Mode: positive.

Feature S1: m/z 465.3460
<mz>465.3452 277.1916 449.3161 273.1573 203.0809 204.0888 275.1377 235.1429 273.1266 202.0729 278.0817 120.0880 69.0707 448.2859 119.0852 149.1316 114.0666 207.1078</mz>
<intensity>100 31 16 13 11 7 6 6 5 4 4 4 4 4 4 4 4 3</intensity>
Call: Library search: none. Formula candidates: C30H45N2O2+ 0.24. Fragments with one fitting formula: 69.0707 C5H9+. Eluted at 4.8 min.

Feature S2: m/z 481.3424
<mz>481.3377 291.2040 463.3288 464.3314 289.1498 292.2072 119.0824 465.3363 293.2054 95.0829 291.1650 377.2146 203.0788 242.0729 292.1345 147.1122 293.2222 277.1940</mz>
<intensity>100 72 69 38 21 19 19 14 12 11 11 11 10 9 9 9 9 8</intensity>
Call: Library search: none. No confident formula. Eluted at 5.6 min.

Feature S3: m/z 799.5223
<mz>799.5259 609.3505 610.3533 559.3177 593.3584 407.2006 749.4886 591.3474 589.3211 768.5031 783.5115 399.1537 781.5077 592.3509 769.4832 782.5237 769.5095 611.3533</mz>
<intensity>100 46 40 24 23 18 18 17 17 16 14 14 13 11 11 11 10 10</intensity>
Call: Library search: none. No confident formula. Losses from the precursor: CH2O to 769.5095. Eluted at 5.4 min.

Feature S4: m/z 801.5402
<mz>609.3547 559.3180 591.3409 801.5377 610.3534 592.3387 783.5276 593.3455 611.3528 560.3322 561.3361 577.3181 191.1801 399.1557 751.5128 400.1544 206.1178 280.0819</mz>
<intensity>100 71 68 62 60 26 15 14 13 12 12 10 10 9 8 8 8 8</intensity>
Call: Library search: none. No confident formula. Losses from the precursor: H2O to 783.5276. Eluted at 4.7 min.

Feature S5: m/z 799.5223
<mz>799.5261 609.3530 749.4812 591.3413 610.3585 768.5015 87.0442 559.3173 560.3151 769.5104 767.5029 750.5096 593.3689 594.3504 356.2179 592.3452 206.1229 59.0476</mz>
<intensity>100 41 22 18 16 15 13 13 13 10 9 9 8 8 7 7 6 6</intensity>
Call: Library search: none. No confident formula. Losses from the precursor: CH2O to 769.5104, CH4O to 767.5029. Fragments with one fitting formula: 87.0442 C4H7O2+, 59.0476 C3H7O+. Eluted at 5.6 min.

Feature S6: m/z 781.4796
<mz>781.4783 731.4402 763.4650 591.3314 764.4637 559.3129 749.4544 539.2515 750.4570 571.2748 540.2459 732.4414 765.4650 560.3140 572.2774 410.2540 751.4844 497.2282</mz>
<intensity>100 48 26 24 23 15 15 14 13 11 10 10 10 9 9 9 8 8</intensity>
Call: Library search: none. No confident formula. Losses from the precursor: CH4O to 749.4544. Eluted at 4.7 min.

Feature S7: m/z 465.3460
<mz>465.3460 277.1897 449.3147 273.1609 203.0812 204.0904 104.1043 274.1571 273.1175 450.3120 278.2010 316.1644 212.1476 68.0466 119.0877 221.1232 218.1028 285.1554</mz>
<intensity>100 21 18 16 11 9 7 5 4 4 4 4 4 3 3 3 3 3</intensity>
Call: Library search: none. No confident formula. Eluted at 4.9 min.

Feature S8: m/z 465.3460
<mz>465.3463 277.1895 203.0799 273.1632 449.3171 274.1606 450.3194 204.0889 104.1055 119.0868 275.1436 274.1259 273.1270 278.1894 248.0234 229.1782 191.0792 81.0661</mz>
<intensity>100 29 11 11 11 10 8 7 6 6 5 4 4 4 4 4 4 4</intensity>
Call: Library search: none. No confident formula. Fragments with one fitting formula: 104.1055 C5H14NO+. Eluted at 5.2 min.

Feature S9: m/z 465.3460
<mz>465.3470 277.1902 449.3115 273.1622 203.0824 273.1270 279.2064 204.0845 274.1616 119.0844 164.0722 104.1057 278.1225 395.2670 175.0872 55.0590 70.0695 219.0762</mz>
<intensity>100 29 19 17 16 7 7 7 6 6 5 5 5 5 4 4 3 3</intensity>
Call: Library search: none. No confident formula. Fragments with one fitting formula: 104.1057 C5H14NO+. Eluted at 4.9 min.

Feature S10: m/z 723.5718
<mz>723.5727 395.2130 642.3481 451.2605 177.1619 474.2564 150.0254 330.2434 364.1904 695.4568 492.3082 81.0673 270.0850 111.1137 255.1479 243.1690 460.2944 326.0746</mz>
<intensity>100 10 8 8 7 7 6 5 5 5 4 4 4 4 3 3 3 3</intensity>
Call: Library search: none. No confident formula. Eluted at 5.5 min.

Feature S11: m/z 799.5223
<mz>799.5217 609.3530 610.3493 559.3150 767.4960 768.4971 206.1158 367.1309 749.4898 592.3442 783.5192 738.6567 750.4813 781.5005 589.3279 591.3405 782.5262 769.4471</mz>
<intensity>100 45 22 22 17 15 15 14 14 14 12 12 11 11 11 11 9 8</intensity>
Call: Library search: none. No confident formula. Losses from the precursor: CH4O to 767.4960. Eluted at 5.7 min.

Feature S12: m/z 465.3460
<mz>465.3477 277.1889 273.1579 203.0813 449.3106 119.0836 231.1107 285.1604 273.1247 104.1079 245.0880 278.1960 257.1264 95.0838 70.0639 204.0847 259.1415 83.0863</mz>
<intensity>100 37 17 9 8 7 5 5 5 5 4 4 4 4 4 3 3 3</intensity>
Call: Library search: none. No confident formula. Fragments with one fitting formula: 104.1079 C5H14NO+, 83.0863 C6H11+, 70.0639 C4H8N+. Eluted at 5.0 min.

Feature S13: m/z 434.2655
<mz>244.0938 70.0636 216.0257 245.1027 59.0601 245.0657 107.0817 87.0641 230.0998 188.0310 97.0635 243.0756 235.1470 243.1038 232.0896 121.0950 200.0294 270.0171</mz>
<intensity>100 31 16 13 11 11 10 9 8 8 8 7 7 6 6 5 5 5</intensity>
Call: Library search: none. No confident formula. Fragments with one fitting formula: 70.0636 C4H8N+, 59.0601 C2H7N2+. Eluted at 5.4 min.

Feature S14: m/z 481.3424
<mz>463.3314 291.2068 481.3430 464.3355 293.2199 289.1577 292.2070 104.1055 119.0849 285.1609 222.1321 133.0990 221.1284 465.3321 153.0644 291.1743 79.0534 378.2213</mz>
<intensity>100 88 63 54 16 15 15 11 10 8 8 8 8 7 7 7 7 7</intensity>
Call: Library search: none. Formula candidates: C30H45N2O3+ 0.66. The first would be C30H44N2O3 as [M+H]+. If C30H45N2O3+: assigned ions: 463.3314 C30H43N2O2+, 293.2199 C17H29N2O2+, 292.2070 C21H26N+, 291.2068 C17H27N2O2+, 291.1743 C21H23O+, 285.1609 C17H21N2O2+, 221.1284 C12H17N2O2+, 153.0644 C7H9N2O2+, 119.0849 C9H11+, 104.1055 C5H14NO+, 79.0534 C6H7+. Losses from the precursor: H2O to 463.3314. Eluted at 5.2 min.

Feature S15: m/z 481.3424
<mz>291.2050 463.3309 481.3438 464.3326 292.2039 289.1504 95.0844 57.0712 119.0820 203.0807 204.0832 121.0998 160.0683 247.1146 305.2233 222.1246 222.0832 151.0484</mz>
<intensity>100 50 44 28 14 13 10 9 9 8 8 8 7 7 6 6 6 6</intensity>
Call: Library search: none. No confident formula. Losses from the precursor: H2O to 463.3309. Fragments with one fitting formula: 57.0712 C4H9+. Eluted at 5.1 min.

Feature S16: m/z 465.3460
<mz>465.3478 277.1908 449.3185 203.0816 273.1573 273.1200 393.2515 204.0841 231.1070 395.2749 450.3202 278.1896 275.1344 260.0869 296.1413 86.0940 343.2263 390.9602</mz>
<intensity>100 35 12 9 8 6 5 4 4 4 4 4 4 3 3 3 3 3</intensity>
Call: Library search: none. Formula candidates: C30H45N2O2+ 0.20. Eluted at 5.1 min.

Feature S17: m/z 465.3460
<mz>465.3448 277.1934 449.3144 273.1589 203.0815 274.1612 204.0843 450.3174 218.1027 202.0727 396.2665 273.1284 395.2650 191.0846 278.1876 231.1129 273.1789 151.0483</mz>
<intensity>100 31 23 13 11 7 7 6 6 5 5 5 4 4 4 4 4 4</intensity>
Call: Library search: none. No confident formula. Eluted at 5.4 min.

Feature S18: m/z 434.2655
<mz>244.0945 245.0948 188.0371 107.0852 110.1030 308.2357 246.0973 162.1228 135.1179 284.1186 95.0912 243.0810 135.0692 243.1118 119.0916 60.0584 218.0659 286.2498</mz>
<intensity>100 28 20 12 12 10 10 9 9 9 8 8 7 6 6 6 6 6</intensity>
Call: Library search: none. No confident formula. Fragments with one fitting formula: 162.1228 C6H16N3O2+, 135.1179 C10H15+. Eluted at 5.2 min.

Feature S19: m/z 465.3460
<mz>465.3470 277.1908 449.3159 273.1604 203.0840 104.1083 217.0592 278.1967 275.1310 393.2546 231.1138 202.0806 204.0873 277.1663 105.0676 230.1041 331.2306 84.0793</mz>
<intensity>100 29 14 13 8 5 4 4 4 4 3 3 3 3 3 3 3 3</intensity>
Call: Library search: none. No confident formula. Fragments with one fitting formula: 104.1083 C5H14NO+, 84.0793 C5H10N+. Eluted at 5.3 min.

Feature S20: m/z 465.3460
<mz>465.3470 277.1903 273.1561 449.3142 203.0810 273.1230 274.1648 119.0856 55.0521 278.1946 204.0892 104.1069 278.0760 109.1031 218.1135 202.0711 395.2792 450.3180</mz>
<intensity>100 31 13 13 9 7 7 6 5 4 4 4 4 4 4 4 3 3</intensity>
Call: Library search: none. No confident formula. Fragments with one fitting formula: 119.0856 C9H11+, 104.1069 C5H14NO+. Eluted at 5.3 min.

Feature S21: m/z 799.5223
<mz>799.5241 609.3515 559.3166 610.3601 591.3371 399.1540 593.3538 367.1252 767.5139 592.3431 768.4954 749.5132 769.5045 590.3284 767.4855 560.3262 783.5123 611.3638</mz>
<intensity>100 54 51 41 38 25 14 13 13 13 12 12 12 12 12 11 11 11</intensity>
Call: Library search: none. No confident formula. Eluted at 5.2 min.

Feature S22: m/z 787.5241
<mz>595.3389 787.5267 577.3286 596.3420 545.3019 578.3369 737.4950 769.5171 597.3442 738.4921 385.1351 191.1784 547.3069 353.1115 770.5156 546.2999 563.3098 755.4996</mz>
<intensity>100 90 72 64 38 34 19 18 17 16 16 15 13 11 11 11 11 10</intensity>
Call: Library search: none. No confident formula. Losses from the precursor: H2O to 769.5171, CH4O to 755.4996. Eluted at 4.7 min.

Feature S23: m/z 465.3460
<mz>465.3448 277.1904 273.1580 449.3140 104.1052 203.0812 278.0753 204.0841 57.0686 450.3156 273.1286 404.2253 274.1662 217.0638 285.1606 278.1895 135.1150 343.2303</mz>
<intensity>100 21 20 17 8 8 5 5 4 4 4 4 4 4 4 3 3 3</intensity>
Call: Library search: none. No confident formula. Fragments with one fitting formula: 57.0686 C4H9+. Eluted at 5.4 min.

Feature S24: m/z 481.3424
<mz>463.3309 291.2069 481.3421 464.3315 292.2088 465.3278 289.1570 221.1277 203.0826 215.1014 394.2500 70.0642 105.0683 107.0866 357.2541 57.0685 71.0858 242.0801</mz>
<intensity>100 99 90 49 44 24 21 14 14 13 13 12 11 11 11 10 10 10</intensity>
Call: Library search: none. No confident formula. Losses from the precursor: H2O to 463.3309. Fragments with one fitting formula: 107.0866 C8H11+, 71.0858 C5H11+, 70.0642 C4H8N+, 57.0685 C4H9+. Eluted at 5.1 min.

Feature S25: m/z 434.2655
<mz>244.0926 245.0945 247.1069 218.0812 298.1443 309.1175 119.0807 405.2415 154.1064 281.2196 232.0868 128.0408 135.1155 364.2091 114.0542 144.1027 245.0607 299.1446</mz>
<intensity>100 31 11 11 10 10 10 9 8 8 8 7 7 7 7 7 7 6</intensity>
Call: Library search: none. No confident formula. Fragments with one fitting formula: 144.1027 C7H14NO2+, 119.0807 C4H11N2O2+. Eluted at 5.0 min.

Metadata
Species named by the depositors: Marine sponges, algae and tunicates
Study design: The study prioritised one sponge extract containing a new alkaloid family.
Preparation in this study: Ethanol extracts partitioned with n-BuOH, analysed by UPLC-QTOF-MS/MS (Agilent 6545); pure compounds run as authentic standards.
Run details: method: UPLC-QTOF MS/MS, Agilent 6545; extract: n-BuOH partition of EtOH extract; material: marine sponge n-BuOH extract
Project: Marine Specimens Lab
MassIVE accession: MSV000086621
